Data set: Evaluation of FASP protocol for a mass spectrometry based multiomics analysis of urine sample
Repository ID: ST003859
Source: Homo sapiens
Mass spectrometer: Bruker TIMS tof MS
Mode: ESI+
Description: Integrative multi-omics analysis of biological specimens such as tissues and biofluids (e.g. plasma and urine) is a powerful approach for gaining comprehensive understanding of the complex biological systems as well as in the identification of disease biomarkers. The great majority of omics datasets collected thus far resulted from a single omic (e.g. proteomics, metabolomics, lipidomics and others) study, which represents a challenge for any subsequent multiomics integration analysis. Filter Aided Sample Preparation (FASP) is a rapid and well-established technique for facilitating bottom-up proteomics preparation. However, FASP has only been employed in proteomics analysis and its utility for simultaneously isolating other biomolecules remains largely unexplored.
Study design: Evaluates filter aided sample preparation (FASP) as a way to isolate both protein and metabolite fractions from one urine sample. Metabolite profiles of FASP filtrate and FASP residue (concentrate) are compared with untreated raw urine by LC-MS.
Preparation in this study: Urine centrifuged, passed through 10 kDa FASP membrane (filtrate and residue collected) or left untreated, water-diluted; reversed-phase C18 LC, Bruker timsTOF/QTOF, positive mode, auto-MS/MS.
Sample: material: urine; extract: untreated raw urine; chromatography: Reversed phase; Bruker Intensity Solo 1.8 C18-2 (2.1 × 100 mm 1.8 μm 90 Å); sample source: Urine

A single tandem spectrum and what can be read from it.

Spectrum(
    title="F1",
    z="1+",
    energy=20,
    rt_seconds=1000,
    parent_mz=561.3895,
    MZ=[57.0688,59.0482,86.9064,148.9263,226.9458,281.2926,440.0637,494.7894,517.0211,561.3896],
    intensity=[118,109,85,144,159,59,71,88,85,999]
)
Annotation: Small ions: 59.0482 C3H7O+, 57.0688 C4H9+. No confident formula. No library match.
